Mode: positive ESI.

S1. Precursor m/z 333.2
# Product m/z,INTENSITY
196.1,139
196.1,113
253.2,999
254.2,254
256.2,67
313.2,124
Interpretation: [M+Na]+ of C14H30O5S; a weak lead is C12-ae1s (tentative), CCCCCCCCCCCCOCCOS(=O)(=O)O or something close to it. Likely class: Organic sulfuric acids and derivatives. Retention time: 5.5 min.
Chance of each structure for C14H30O5S [M+Na]+: C12-ae1s (tentative), CCCCCCCCCCCCOCCOS(=O)(=O)O 60%; 2-hydroxytetradecyl hydrogen sulfate, CCCCCCCCCCCCC(O)COS(=O)(=O)O 6%; none of these 34%

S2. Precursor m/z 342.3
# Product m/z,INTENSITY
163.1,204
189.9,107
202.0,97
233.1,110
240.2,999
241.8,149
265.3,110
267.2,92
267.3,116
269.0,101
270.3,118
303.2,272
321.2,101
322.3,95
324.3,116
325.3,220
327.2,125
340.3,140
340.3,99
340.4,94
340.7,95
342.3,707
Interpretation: Ion formula probably C21H44NO2+. Retention time: 7.5 min.

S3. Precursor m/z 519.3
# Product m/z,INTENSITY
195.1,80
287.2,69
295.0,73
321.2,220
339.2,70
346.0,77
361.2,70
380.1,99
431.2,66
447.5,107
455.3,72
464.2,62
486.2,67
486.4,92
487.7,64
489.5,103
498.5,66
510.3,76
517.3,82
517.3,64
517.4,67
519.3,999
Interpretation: Ion formula probably C24H48NaO10+. This ion alone may not settle the call. Retention time: 5.0 min.

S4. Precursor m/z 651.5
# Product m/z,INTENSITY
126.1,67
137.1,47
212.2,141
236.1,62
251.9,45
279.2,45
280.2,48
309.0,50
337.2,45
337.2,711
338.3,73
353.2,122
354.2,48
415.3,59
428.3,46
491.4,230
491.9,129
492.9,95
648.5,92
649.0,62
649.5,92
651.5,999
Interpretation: Ion formula probably C34H68N4NaO6+. A better scan would help confirm this. Retention time: 4.0 min.

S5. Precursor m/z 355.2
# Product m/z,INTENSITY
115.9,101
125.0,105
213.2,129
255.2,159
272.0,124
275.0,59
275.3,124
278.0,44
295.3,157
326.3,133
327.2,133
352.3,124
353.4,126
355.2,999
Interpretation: Ion formula probably C20H35O5+. This ion alone may not settle the call. Retention time: 6.3 min.

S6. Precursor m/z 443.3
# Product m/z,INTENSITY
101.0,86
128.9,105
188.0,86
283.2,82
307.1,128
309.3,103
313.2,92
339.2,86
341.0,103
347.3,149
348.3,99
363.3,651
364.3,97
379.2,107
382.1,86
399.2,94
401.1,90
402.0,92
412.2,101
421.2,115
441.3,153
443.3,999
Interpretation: Ion formula probably C23H48NaO6+. This ion alone may not settle the call. Retention time: 7.0 min.

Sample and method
Source given for the study: Homo sapiens
MS platform: maXis
Data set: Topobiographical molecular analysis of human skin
